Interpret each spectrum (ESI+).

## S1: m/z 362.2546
m=57.0703 i=194 "C4H9+"
m=59.0499 i=170 "C3H7O+"
m=67.0551 i=148 "C5H7+"
m=81.0707 i=161 "C6H9+"
m=85.0656 i=113 "C5H9O+"
m=93.0707 i=159 "C7H9+"
m=95.0855 i=242 "C7H11+"
m=99.0814 i=163 "C6H11O+"
m=107.0865 i=135 "C8H11+"
m=109.1025 i=131 "C8H13+"
m=121.1026 i=160
m=123.0818 i=122
m=125.0976 i=222
m=139.1133 i=121
m=149.0252 i=133
m=167.0702 i=999 "C9H11O3+ (C9H25NO3 lost)"
m=193.1252 i=116
m=291.1998 i=167
Interpretation: C18H36NO6+; most likely C18H32O6 as [M+NH4]+. No structure assigned. This scan alone may not settle the call. Confidence 0.92. It comes off at 238 s.
Possible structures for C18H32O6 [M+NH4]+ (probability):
delta14-10-PhytoF, CCC(O)C=CC1OC(C(O)CCCCCCCC(=O)O)CC1O, p=0.05
delta14-9-PhytoF, CCC(O)C=CC(O)C1CC(O)C(CCCCCCCC(=O)O)O1, p=0.05
FA 18:2+4O, CCC(O)C1CC(O)C(C=CC(O)CCCCCCCC(=O)O)O1, p=0.03
other, p=0.87

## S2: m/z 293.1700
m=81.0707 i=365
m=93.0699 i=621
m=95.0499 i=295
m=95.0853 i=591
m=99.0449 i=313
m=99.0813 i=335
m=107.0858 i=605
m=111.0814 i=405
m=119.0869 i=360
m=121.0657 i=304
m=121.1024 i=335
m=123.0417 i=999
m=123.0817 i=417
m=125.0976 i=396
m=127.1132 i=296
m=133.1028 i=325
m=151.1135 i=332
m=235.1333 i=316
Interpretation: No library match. Formula: undetermined. Fragments with one fitting formula: 123.0817 C8H11O+, 121.1024 C9H13+, 121.0657 C8H9O+, 111.0814 C7H11O+, 107.0858 C8H11+, 99.0813 C6H11O+, 99.0449 C5H7O2+, 95.0853 C7H11+, 95.0499 C6H7O+, 93.0699 C7H9+, 81.0707 C6H9+. It comes off at 235 s.

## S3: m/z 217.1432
m=55.0546 i=163 "C4H7+ (C7H14O4 lost)"
m=67.0545 i=88 "C5H7+ (C6H14O4 lost)"
m=79.0543 i=90 "C6H7+ (C5H14O4 lost)"
m=83.0855 i=213 "C6H11+ (C5H10O4 lost)"
m=93.0697 i=89 "C7H9+ (C4H12O4 lost)"
m=97.1011 i=742 "C7H13+ (C4H8O4 lost)"
m=98.1044 i=80
m=107.0854 i=311 "C8H11+ (C3H10O4 lost)"
m=125.0960 i=999 "C8H13O+ (C3H8O3 lost)"
m=126.0997 i=110
m=128.9507 i=161
m=135.0804 i=205 "C9H11O+ (C2H10O3 lost)"
m=153.0909 i=264 "C9H13O2+ (C2H8O2 lost)"
m=171.1376 i=96 "C10H19O2+ (CH2O2 lost)"
m=172.9528 i=109
m=176.9717 i=428
m=194.9823 i=172
m=217.1430 i=357 "precursor"
Interpretation: [M+H]+ of C11H20O4; best candidate, uncertain: azelaic acid monoethyl ester, CCOC(=O)CCCCCCCC(=O)O. Confidence 0.52. It comes off at 232 s.
Possible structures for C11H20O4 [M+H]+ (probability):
azelaic acid monoethyl ester, CCOC(=O)CCCCCCCC(=O)O, p=0.52
Undecanedioic acid, O=C(O)CCCCCCCCCC(=O)O, p=0.03
other, p=0.45

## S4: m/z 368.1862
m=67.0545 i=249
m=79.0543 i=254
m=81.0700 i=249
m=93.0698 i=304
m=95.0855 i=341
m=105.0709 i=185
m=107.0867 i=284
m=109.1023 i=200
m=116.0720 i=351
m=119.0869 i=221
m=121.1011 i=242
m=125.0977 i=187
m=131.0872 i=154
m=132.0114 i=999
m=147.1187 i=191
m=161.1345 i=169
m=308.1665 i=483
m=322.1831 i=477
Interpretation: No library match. Formula: undetermined. Mass differences fit CH2O2 to 322.1831, C2H4O2 to 308.1665. Fragments with one fitting formula: 121.1011 C9H13+, 109.1023 C8H13+, 107.0867 C8H11+, 105.0709 C8H9+, 95.0855 C7H11+, 93.0698 C7H9+, 81.0700 C6H9+, 79.0543 C6H7+, 67.0545 C5H7+. It comes off at 237 s.

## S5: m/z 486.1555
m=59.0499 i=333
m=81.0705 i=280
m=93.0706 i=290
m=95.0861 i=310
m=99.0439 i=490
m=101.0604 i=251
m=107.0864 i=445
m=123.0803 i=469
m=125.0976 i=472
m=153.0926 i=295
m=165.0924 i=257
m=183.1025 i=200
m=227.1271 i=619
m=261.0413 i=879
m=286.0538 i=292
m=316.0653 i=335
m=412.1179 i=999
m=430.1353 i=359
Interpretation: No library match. Formula: undetermined. Fragments with one fitting formula: 107.0864 C8H11+, 101.0604 C5H9O2+, 95.0861 C7H11+, 93.0706 C7H9+, 81.0705 C6H9+, 59.0499 C3H7O+. It comes off at 237 s.

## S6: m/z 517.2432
m=59.0496 i=260 "C3H7O+"
m=81.0335 i=373 "C5H5O+"
m=95.0490 i=999 "C6H7O+"
m=99.0450 i=250 "C5H7O2+"
m=107.0855 i=268 "C8H11+"
m=119.0857 i=259 "C9H11+"
m=121.1025 i=255
m=133.1011 i=274 "C10H13+"
m=159.0804 i=285 "C11H11O+"
m=171.0803 i=249 "C12H11O+"
m=173.0961 i=264 "C12H13O+"
m=185.0987 i=866
m=187.1123 i=237 "C13H15O+"
m=199.1122 i=346 "C14H15O+"
m=223.1119 i=263 "C16H15O+"
m=237.1274 i=319 "C17H17O+"
m=245.1203 i=535
m=351.1940 i=242 "C23H27O3+ (C5H10O6 lost)"
Interpretation: C28H37O9+; most likely C28H36O9 as [M+H]+. No structure assigned. Confidence 0.79. It comes off at 234 s.

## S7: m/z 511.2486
m=59.0499 i=207 "C3H7O+"
m=83.0495 i=110 "C5H7O+"
m=95.0497 i=198 "C6H7O+"
m=99.0439 i=350 "C5H7O2+"
m=107.0864 i=254 "C8H11+"
m=109.0658 i=194 "C7H9O+"
m=121.1023 i=210 "C9H13+"
m=125.0975 i=403
m=133.1026 i=191
m=135.0819 i=190
m=137.0614 i=312
m=149.0981 i=201
m=153.0926 i=226
m=167.0716 i=173 "C9H11O3+"
m=189.1139 i=114
m=267.1195 i=999 "C12H20NaO5+"
m=268.1260 i=181
m=323.1459 i=428 "C15H24NaO6+ (C9H16O4 lost)"
Interpretation: Tentative composition C24H40NaO10+. Confidence 0.88. It comes off at 233 s.

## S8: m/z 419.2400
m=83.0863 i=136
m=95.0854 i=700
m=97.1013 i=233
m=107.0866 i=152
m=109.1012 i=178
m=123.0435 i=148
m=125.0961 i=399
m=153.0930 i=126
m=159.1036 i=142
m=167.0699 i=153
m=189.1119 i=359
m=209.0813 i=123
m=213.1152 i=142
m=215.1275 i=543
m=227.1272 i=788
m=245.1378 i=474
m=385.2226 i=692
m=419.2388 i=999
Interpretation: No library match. Formula: undetermined. Fragments with one fitting formula: 109.1012 C8H13+, 107.0866 C8H11+, 97.1013 C7H13+, 95.0854 C7H11+, 83.0863 C6H11+. It comes off at 235 s.

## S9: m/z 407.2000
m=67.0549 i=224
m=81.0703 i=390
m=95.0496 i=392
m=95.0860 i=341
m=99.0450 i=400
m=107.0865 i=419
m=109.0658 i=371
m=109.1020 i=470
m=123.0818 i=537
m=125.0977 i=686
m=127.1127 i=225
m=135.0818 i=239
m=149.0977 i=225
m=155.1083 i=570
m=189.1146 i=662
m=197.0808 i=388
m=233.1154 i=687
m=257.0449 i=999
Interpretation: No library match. Formula: undetermined. Fragments with one fitting formula: 127.1127 C8H15O+, 123.0818 C8H11O+, 109.1020 C8H13+, 109.0658 C7H9O+, 107.0865 C8H11+, 99.0450 C5H7O2+, 95.0860 C7H11+, 81.0703 C6H9+, 67.0549 C5H7+. It comes off at 235 s.

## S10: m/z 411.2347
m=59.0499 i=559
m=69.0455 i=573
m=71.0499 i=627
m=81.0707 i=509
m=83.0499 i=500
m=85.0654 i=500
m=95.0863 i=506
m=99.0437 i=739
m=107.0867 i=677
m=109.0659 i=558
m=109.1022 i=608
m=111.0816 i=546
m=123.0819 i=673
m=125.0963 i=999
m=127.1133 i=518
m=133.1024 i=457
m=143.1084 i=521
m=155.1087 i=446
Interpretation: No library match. Formula: undetermined. Fragments with one fitting formula: 111.0816 C7H11O+, 109.1022 C8H13+, 109.0659 C7H9O+, 107.0867 C8H11+, 95.0863 C7H11+, 83.0499 C5H7O+, 81.0707 C6H9+, 71.0499 C4H7O+, 69.0455 C3H5N2+, 59.0499 C3H7O+. It comes off at 236 s.

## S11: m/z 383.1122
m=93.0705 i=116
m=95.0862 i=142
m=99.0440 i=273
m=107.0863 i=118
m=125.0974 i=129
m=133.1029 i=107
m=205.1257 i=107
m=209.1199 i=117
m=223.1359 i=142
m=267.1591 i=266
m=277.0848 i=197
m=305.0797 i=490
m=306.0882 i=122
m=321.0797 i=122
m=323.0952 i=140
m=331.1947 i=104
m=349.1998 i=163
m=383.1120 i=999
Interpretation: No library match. Ranked ion formulas (unconfirmed): C16H24NaO7S+ (score 0.10, explains 78%). Fragments with one fitting formula: 107.0863 C8H11+, 95.0862 C7H11+, 93.0705 C7H9+. It comes off at 231 s.

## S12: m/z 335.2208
m=55.0549 i=73 "C4H7+"
m=83.0496 i=83 "C5H7O+"
m=93.0707 i=226 "C7H9+"
m=95.0860 i=154 "C7H11+"
m=97.0656 i=86 "C6H9O+"
m=99.0449 i=205 "C5H7O2+"
m=99.0809 i=94 "C6H11O+"
m=107.0866 i=233 "C8H11+"
m=109.0655 i=87 "C7H9O+"
m=121.1020 i=89 "C9H13+"
m=123.0818 i=194
m=125.0972 i=202 "C8H13O+"
m=133.1024 i=80 "C10H13+"
m=153.0925 i=101
m=179.1067 i=82 "C11H15O2+ (C9H16O2 lost)"
m=211.0969 i=213 "C11H15O4+ (C9H16 lost)"
m=317.2144 i=75
m=335.2240 i=999 "precursor"
Interpretation: C20H31O4+; most likely C20H30O4 as [M+H]+. No structure assigned. Confidence 0.84. It comes off at 238 s.

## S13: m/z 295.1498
m=71.0499 i=123 "C4H7O+"
m=81.0700 i=165 "C6H9+"
m=93.0706 i=132 "C7H9+"
m=95.0855 i=217 "C7H11+"
m=99.0814 i=132 "C6H11O+ (C8H13NaO4 lost)"
m=107.0855 i=259 "C8H11+ (C6H13NaO5 lost)"
m=109.0658 i=136 "C7H9O+ (C7H15NaO4 lost)"
m=111.0817 i=110 "C7H11O+ (C7H13NaO4 lost)"
m=119.0867 i=127 "C9H11+ (C5H13NaO5 lost)"
m=121.1025 i=135
m=125.0974 i=140 "C8H13O+ (C6H11NaO4 lost)"
m=155.1066 i=175 "C9H15O2+ (C5H9NaO3 lost)"
m=209.1169 i=215 "C12H17O3+ (C2H7NaO2 lost)"
m=226.9543 i=148
m=232.9275 i=312
m=250.9417 i=110
m=254.9489 i=168
m=295.1508 i=999 "precursor"
Interpretation: Tentative composition C14H24NaO5+. This scan alone may not settle the call. Confidence 0.69. It comes off at 234 s.

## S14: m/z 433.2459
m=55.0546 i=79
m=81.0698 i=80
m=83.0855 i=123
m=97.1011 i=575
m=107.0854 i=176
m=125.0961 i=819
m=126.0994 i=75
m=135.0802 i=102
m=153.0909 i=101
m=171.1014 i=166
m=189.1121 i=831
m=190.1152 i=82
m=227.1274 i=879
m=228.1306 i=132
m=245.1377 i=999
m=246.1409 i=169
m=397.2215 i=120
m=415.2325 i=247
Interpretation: Probably not a sample metabolite as such: magnesium adduct ion, MgC18H39N3O5S+. Confidence 0.54. It comes off at 233 s.

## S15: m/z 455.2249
m=81.0706 i=8
m=83.0863 i=10 "C6H11+"
m=97.1011 i=36 "C7H13+"
m=107.0856 i=13 "C8H11+"
m=125.0960 i=68 "C8H13O+"
m=135.0823 i=8
m=153.0930 i=8
m=171.1018 i=13 "C9H15O3+"
m=189.1119 i=67 "C9H17O4+"
m=211.0666 i=8
m=211.0939 i=243 "C9H16NaO4+"
m=212.0972 i=25
m=245.1376 i=56
m=246.1454 i=9
m=267.0930 i=9
m=267.1194 i=174 "C12H20NaO5+ (C9H16O4 lost)"
m=268.1227 i=27
m=455.2247 i=999 "precursor"
Interpretation: Tentative composition C21H36NaO9+. It comes off at 232 s.

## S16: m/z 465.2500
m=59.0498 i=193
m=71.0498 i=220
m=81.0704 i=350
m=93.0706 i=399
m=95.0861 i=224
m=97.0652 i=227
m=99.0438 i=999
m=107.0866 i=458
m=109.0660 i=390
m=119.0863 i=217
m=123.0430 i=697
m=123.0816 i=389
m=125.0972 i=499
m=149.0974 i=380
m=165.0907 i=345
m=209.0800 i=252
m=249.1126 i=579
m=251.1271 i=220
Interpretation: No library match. Ranked ion formulas (unconfirmed): C25H37O8+ (score 0.27, explains 100%). Fragments with one fitting formula: 125.0972 C8H13O+, 123.0816 C8H11O+, 119.0863 C9H11+, 109.0660 C7H9O+, 107.0866 C8H11+, 95.0861 C7H11+, 93.0706 C7H9+, 81.0704 C6H9+, 59.0498 C3H7O+. It comes off at 235 s.

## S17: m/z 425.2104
m=59.0500 i=968 "C3H7O+"
m=71.0498 i=639 "C4H7O+"
m=83.0496 i=490 "C5H7O+"
m=85.0655 i=332 "C5H9O+"
m=95.0499 i=637 "C6H7O+"
m=95.0855 i=999 "C7H11+"
m=97.0654 i=475 "C6H9O+"
m=99.0450 i=978 "C5H7O2+"
m=107.0866 i=812 "C8H11+"
m=109.0659 i=750 "C7H9O+"
m=123.0820 i=620
m=125.0975 i=776
m=127.0769 i=624
m=153.0916 i=396 "C9H13O2+"
m=197.0809 i=570 "C10H13O4+"
m=211.0969 i=646 "C11H15O4+"
m=267.1245 i=617 "C14H19O5+ (C6H15NaO3 lost)"
m=267.1605 i=861 "C15H23O4+ (C5H11NaO4 lost)"
Interpretation: Tentative composition C20H34NaO8+. Another ion of the same compound would help confirm this. Confidence 0.59. It comes off at 237 s.

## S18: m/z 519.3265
m=59.0500 i=739 "C3H7O+"
m=81.0705 i=373 "C6H9+"
m=83.0499 i=810 "C5H7O+"
m=93.0702 i=609 "C7H9+"
m=95.0863 i=633 "C7H11+"
m=99.0449 i=971 "C5H7O2+"
m=107.0865 i=697 "C8H11+"
m=109.0656 i=638 "C7H9O+"
m=109.1022 i=671 "C8H13+"
m=121.1024 i=743 "C9H13+"
m=123.0818 i=717 "C8H11O+"
m=125.0975 i=999
m=135.0818 i=362 "C9H11O+"
m=137.0616 i=860
m=149.0982 i=722
m=151.1135 i=718
m=227.1306 i=704
m=447.3540 i=366
Interpretation: Tentative composition C30H47O7+. This scan alone may not settle the call. Confidence 0.76. It comes off at 238 s.
Possible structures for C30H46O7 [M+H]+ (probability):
Cucurbitacin F, CC(C)(O)C=CC(=O)C(C)(O)C1C(O)CC2(C)C3CC=C4C(CC(O)C(O)C4(C)C)C3(C)C(=O)CC12C, p=0.11
other, p=0.89

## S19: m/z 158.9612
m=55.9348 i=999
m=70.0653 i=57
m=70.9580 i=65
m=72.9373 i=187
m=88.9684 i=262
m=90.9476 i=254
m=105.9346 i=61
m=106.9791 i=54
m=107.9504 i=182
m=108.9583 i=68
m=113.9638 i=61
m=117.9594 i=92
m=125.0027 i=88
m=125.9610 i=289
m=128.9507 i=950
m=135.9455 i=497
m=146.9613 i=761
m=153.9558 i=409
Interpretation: Reads as inorganic or metal-containing ion. Confidence 0.80. It comes off at 238 s.

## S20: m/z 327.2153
m=59.0499 i=305 "C3H7O+"
m=71.0862 i=299 "C5H11+"
m=81.0706 i=344 "C6H9+"
m=93.0707 i=391 "C7H9+"
m=95.0853 i=484 "C7H11+"
m=99.0448 i=295 "C5H7O2+"
m=99.0814 i=362 "C6H11O+"
m=107.0854 i=430 "C8H11+"
m=109.1022 i=330 "C8H13+"
m=121.1025 i=350 "C9H13+"
m=123.0819 i=345
m=125.0960 i=558 "C8H13O+"
m=137.0595 i=460 "C8H9O2+ (C10H22O3 lost)"
m=151.1135 i=308
m=183.1038 i=333
m=263.9034 i=578
m=291.1945 i=443 "C18H27O3+ (2 H2O lost)"
m=293.1747 i=999 "C17H25O4+ (CH6O lost)"
Interpretation: C18H31O5+; most likely C18H30O5 as [M+H]+. No structure assigned. Confidence 0.76. It comes off at 236 s.

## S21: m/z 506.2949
m=93.0706 i=110 "C7H9+"
m=95.0863 i=113 "C7H11+"
m=97.1011 i=209 "C7H13+"
m=107.0855 i=174 "C8H11+"
m=121.1025 i=249 "C9H13+"
m=125.0962 i=409 "C8H13O+"
m=135.1184 i=109
m=137.0613 i=114
m=145.1030 i=113
m=163.1115 i=243 "C11H15O+"
m=189.1122 i=336 "C9H17O4+"
m=227.1274 i=771 "C12H19O4+"
m=245.1377 i=999 "C12H21O5+"
m=246.1413 i=163
m=251.1246 i=266
m=265.1466 i=110
m=301.1633 i=260 "C15H25O6+"
m=471.2572 i=325 "C24H39O9+ (H2O + NH3 lost)"
Interpretation: Tentative composition C24H44NO10+. Confidence 0.81. It comes off at 232 s.

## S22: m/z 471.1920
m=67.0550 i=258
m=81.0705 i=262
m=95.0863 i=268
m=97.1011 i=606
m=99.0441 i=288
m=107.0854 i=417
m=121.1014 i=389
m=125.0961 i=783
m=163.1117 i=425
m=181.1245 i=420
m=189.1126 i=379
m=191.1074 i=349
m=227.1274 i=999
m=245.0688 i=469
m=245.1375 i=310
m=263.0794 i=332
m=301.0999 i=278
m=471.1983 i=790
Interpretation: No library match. Formula: undetermined. Fragments with one fitting formula: 121.1014 C9H13+, 107.0854 C8H11+, 97.1011 C7H13+, 95.0863 C7H11+, 81.0705 C6H9+, 67.0550 C5H7+. It comes off at 237 s.

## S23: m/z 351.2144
m=81.0707 i=291 "C6H9+"
m=93.0706 i=301 "C7H9+"
m=95.0498 i=144 "C6H7O+"
m=95.0864 i=999 "C7H11+"
m=97.0654 i=168 "C6H9O+"
m=99.0450 i=398 "C5H7O2+"
m=107.0866 i=312 "C8H11+"
m=109.0657 i=144 "C7H9O+"
m=113.0959 i=609 "C7H13O+"
m=119.0863 i=139 "C9H11+"
m=121.1020 i=153 "C9H13+"
m=123.0819 i=379
m=125.0974 i=268 "C8H13O+"
m=133.1024 i=156 "C10H13+"
m=147.1184 i=135
m=155.0332 i=140 "C7H7O4+ (C13H24O lost)"
m=167.1084 i=280
m=217.1099 i=403
Interpretation: Tentative composition C20H31O5+. Confidence 0.86. It comes off at 234 s.

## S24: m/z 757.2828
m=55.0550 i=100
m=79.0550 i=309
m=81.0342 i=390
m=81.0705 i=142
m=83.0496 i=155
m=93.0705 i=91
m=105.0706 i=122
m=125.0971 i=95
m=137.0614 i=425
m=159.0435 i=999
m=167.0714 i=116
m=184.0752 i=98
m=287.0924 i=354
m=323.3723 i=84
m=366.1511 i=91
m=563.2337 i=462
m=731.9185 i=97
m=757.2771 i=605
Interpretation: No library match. Formula: undetermined. Fragments with one fitting formula: 125.0971 C8H13O+, 105.0706 C8H9+, 93.0705 C7H9+, 81.0705 C6H9+, 81.0342 C5H5O+, 79.0550 C6H7+, 55.0550 C4H7+. It comes off at 233 s.

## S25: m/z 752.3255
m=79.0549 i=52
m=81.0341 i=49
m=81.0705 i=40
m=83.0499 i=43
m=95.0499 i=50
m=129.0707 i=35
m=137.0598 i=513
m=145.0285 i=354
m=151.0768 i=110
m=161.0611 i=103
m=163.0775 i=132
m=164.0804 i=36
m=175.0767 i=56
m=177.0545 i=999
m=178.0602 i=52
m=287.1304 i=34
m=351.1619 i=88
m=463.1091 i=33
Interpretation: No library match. Formula: undetermined. Fragments with one fitting formula: 95.0499 C6H7O+, 79.0549 C6H7+. It comes off at 234 s.

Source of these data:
Organism: Homo sapiens
Acquired on: Q Exactive
Preparation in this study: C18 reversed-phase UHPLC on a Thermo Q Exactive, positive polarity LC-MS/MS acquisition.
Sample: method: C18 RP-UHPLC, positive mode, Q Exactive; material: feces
Data set: ONR HumanStudy
Keywords: Sleep
Accession: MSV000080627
